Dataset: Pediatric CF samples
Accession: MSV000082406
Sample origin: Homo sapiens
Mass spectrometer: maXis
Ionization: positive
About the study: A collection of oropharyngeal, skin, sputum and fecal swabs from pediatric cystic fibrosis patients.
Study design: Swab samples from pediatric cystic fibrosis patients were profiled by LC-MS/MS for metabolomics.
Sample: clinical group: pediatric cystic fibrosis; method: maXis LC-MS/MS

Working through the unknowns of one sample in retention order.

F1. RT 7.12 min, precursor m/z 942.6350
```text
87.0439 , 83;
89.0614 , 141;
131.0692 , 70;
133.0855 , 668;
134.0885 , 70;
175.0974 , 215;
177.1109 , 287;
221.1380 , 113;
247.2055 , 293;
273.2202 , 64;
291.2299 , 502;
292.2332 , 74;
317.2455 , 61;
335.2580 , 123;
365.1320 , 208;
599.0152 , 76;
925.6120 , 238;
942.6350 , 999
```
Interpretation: Tentative composition C47H92NO17+.
Candidates for C47H88O17 [M+NH4]+, with the chance of each: CCCCCCCCCc1ccc(OCCOCCOCCOCCOCCOCCOCCOCCOCCOCCOCCOCCOCCOCCOCCOCCO)cc1 0.37; not listed 0.63
Fragment ions: 87.0439: C4H7O2+; 131.0692: C6H11O3+; 133.0855: C6H13O3+; 177.1109: C8H17O4+; 221.1380: C10H21O5+; 247.2055: C17H27O+; 273.2202: C19H29O+; 291.2299: C19H31O2+; 317.2455: C21H33O2+; 335.2580: C21H35O3+; 365.1320: C29H17+; 942.6350: precursor

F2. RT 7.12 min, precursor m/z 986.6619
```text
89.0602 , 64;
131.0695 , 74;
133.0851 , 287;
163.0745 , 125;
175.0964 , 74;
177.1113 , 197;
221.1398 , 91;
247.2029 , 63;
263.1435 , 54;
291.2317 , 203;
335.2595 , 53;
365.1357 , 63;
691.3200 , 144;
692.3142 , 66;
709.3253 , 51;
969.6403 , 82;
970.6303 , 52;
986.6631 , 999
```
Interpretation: Tentative composition C49H96NO18+.
Fragment ions: 89.0602: C4H9O2+; 131.0695: C6H11O3+; 133.0851: C6H13O3+; 163.0745: C10H11O2+; 175.0964: C8H15O4+; 177.1113: C8H17O4+; 221.1398: C13H19NO2+•; 263.1435: C19H19O+; 291.2317: C19H31O2+; 335.2595: C24H33N+•; 365.1357: C22H21O5+; 970.6303: C48H92NO18+ (loss of CH4); 986.6631: precursor

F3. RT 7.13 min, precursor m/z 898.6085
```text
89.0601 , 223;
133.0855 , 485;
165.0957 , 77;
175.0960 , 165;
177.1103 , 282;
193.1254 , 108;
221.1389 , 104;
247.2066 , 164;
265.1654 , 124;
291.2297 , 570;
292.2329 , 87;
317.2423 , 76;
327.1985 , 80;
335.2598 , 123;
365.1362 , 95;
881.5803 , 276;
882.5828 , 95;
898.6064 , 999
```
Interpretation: Tentative composition C45H88NO16+. This scan alone may not settle the call.
Fragment ions: 89.0601: C4H9O2+; 133.0855: C6H13O3+; 175.0960: C8H15O4+; 221.1389: C10H21O5+; 265.1654: C15H23NO3+•; 291.2297: C19H31O2+; 327.1985: C24H25N+•; 335.2598: C24H33N+•; 365.1362: C22H21O5+; 881.5803: C45H85O16+ (loss of NH3); 898.6064: precursor

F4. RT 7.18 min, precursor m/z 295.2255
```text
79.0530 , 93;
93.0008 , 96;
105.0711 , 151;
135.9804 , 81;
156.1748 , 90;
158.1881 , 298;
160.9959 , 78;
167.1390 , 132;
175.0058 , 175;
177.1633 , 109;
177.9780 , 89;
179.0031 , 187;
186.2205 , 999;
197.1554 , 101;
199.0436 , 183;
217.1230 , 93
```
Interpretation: Composition C18H31O3+; not identified further. This scan alone may not settle the call. Much of the strong signal is not assigned to this ion.

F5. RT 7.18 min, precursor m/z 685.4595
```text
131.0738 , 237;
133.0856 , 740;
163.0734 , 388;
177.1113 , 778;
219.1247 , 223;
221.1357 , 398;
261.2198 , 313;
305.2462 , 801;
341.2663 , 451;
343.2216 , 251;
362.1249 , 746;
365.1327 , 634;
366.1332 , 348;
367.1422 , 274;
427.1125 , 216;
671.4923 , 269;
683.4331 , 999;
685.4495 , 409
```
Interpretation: Fragments with one fitting formula: 133.0856 C6H13O3+. Possible markers: 133.0856 (polyethylene glycol unit).

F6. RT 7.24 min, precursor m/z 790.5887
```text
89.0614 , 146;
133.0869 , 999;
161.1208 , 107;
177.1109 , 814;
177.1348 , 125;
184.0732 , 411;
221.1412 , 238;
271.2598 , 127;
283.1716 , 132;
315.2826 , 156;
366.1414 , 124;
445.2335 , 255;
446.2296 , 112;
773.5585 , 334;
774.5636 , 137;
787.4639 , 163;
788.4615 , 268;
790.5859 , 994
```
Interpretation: No annotation.

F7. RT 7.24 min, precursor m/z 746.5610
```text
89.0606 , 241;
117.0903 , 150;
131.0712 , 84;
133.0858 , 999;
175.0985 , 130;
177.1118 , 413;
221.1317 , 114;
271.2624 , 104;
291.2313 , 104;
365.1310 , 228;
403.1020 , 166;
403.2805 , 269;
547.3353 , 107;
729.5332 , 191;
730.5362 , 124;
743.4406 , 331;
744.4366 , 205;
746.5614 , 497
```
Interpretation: Tentative composition C37H80NO13+. This scan alone may not settle the call.
Candidates for C37H76O13 [M+NH4]+, with the chance of each: CCCCCCCCCCCCCOCCOCCOCCOCCOCCOCCOCCOCCOCCOCCOCCOCCO 0.15; not listed 0.85
Fragment ions: 117.0903: C6H13O2+; 133.0858: C6H13O3+; 175.0985: C11H13NO+•; 177.1118: C8H17O4+; 221.1317: C17H17+; 271.2624: C17H35O2+; 291.2313: C19H31O2+; 729.5332: C37H77O13+ (loss of NH3); 746.5614: precursor

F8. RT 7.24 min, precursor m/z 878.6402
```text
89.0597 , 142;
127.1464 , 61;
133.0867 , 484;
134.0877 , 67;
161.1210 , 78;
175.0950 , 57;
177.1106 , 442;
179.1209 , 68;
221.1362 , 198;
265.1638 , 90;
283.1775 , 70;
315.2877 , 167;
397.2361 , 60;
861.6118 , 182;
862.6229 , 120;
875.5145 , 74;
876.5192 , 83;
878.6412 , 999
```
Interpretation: Tentative composition C43H92NO16+. This scan alone may not settle the call.

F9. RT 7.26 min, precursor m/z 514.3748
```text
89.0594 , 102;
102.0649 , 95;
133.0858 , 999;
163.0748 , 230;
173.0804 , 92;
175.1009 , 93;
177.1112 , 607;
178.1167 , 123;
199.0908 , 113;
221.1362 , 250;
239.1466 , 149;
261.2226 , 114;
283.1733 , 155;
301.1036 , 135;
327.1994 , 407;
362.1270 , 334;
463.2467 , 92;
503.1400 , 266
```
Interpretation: Fragments with one fitting formula: 133.0858 C6H13O3+, 89.0594 C4H9O2+. Possible markers: 133.0858 (polyethylene glycol unit).

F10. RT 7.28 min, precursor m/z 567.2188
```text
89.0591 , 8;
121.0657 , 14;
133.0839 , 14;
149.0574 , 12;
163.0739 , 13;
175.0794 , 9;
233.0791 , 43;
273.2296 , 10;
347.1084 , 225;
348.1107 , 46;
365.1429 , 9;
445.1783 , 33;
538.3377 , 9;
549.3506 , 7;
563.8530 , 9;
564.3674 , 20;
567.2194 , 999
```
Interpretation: Likely formula C29H36O10 ([M+Na]+, ion C29H36NaO10+).
Fragment ions: 149.0574: C7H10NaO2+; 163.0739: C10H11O2+; 233.0791: C13H13O4+; 347.1084: C16H20NaO7+; 567.2194: precursor

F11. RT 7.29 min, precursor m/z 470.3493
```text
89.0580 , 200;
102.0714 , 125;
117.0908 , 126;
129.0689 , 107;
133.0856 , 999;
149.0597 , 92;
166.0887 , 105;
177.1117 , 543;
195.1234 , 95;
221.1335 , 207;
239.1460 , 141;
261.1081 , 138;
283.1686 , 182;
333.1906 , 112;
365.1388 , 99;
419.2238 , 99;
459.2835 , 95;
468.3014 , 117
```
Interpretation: Fragments with one fitting formula: 133.0856 C6H13O3+, 129.0689 C10H9+, 117.0908 C6H13O2+. Possible markers: 133.0856 (polyethylene glycol unit).

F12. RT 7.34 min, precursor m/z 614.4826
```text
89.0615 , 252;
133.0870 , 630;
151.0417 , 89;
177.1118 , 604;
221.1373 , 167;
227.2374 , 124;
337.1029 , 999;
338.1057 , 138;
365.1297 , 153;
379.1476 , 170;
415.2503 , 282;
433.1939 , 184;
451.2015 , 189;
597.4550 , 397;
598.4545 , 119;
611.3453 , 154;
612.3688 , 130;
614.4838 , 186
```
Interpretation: Composition C31H68NO10+; not identified further. This scan alone may not settle the call.

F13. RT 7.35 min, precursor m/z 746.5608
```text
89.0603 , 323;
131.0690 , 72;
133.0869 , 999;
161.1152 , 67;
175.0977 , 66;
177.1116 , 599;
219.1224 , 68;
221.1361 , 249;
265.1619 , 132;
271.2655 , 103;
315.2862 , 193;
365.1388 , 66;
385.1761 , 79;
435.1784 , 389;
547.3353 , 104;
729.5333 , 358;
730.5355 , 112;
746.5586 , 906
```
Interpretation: Tentative composition C37H80NO13+. This scan alone may not settle the call.

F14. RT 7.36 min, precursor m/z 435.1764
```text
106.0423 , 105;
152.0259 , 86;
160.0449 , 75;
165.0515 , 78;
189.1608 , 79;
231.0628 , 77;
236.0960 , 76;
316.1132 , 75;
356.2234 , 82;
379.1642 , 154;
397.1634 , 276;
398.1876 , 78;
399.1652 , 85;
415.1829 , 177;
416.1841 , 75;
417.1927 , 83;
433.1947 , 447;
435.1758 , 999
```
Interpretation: Tentative composition C24H28NaO6+.

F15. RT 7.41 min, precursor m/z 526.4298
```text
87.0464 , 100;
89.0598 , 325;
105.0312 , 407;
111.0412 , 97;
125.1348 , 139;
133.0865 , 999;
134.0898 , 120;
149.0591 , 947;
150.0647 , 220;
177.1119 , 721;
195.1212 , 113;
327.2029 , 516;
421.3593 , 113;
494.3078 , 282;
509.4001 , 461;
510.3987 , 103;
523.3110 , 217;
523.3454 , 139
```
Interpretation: Tentative composition C27H60NO8+.
Candidates for C27H56O8 [M+NH4]+, with the chance of each: CCCCCCCCCCCCCOCCOCCOCCOCCOCCOCCOCCO 0.06; CC(C)CCCCCCCCCCOCCOCCOCCOCCOCCOCCOCCO 0.04; not listed 0.90
Fragment ions: 149.0591: C9H9O2+; 195.1212: C8H19O5+; 510.3987: C26H56NO8+ (loss of CH4)

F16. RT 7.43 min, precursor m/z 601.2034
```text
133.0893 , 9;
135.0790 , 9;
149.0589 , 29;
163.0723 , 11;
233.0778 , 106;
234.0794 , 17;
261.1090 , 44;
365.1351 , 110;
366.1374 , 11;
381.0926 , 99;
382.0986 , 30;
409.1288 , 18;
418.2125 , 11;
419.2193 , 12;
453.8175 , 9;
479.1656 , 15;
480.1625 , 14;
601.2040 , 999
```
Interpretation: Tentative composition C32H34NaO10+. This scan alone may not settle the call.
Fragment ions: 149.0589: C9H9O2+; 163.0723: C8H12NaO2+; 233.0778: C11H14NaO4+; 261.1090: C13H18NaO4+; 365.1351: C20H22NaO5+; 381.0926: C19H18NaO7+; 409.1288: C23H21O7+ (loss of C9H13NaO3); 479.1656: C25H28NaO8+ (loss of C7H6O2); 601.2040: precursor

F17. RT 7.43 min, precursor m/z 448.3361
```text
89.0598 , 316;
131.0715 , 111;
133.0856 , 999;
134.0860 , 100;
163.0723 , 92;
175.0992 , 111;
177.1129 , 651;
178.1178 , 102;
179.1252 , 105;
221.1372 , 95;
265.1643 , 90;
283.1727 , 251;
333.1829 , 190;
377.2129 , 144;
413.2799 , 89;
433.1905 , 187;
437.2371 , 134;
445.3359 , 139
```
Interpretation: Fragments with one fitting formula: 133.0856 C6H13O3+, 89.0598 C4H9O2+. Possible markers: 133.0856 (polyethylene glycol unit), 89.0598 (polyethylene glycol unit).

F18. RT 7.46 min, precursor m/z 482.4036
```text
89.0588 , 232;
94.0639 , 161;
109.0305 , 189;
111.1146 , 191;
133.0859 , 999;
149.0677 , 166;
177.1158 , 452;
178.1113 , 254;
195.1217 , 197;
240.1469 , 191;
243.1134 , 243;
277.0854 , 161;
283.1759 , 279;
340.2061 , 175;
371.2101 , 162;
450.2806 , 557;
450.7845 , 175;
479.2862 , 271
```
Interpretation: Composition C25H56NO7+; not identified further. This scan alone may not settle the call. Much of the strong signal is not assigned to this ion.

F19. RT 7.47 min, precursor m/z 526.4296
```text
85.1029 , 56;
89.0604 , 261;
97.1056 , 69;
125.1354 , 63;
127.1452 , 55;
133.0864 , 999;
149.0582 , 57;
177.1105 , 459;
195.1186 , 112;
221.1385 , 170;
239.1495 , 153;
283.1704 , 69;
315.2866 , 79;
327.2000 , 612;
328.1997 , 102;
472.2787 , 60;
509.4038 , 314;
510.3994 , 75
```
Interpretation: Tentative composition C27H60NO8+. This scan alone may not settle the call.
Fragment ions: 327.2000: C14H31O8+ (loss of C13H29N); 509.4038: C27H57O8+ (loss of NH3); 510.3994: C26H56NO8+ (loss of CH4)

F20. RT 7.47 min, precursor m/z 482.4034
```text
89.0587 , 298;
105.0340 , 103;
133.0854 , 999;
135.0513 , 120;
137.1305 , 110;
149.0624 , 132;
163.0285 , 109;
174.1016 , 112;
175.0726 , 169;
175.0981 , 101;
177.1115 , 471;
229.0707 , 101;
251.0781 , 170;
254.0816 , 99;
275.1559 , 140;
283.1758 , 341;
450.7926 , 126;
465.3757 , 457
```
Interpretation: Likely formula C25H52O7 ([M+NH4]+, ion C25H56NO7+). Likely class: Organooxygen compounds. This scan alone may not settle the call.
Candidates for C25H52O7 [M+NH4]+, with the chance of each: CCCCCCCCCCCCCOCCOCCOCCOCCOCCOCCO 0.16; CC(C)CCCCCCCCCCOCCOCCOCCOCCOCCOCCO 0.12; not listed 0.72
Fragment ions: 105.0340: C7H5O+; 465.3757: C25H53O7+ (loss of NH3)

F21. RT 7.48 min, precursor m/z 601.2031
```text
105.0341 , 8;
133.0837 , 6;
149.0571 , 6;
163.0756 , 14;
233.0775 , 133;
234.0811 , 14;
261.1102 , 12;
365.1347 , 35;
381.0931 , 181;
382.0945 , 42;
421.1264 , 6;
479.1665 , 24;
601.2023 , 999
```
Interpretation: Tentative composition C32H34NaO10+. This scan alone may not settle the call.
Fragment ions: 105.0341: C7H5O+; 163.0756: C10H11O2+; 233.0775: C11H14NaO4+; 365.1347: C20H22NaO5+; 381.0931: C19H18NaO7+; 601.2023: precursor

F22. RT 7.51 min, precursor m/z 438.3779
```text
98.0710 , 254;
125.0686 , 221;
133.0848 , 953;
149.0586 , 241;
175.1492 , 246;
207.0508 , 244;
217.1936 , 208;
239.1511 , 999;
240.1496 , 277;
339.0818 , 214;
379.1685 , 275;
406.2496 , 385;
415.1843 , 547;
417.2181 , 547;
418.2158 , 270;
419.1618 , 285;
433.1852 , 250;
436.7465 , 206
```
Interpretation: Tentative composition C23H52NO6+. This scan alone may not settle the call. Much of the strong signal is not assigned to this ion.

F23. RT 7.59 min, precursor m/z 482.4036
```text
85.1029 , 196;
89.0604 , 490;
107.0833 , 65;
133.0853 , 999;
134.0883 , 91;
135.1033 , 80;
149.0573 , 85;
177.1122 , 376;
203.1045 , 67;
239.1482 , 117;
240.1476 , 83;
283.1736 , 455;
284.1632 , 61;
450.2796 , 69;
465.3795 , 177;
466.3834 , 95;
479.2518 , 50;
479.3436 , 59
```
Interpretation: Likely formula C25H52O7 ([M+NH4]+, ion C25H56NO7+). This scan alone may not settle the call.
Candidates for C25H52O7 [M+NH4]+, with the chance of each: CCCCCCCCCCCCCOCCOCCOCCOCCOCCOCCO 0.16; CC(C)CCCCCCCCCCOCCOCCOCCOCCOCCOCCO 0.12; not listed 0.72
Fragment ions: 239.1482: C10H23O6+; 283.1736: C12H27O7+ (loss of C13H29N); 465.3795: C25H53O7+ (loss of NH3)

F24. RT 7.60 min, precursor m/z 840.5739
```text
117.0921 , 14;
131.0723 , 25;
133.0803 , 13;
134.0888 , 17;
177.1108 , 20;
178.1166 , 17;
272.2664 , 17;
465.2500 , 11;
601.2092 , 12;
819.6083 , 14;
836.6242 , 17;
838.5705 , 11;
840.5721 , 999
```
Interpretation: Tentative composition C46H83NO10P+. This scan alone may not settle the call.

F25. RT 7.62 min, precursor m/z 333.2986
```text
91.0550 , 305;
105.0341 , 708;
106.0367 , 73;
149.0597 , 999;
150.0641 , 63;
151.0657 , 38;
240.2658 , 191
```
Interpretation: Tentative composition C19H41O4+. This scan alone may not settle the call.
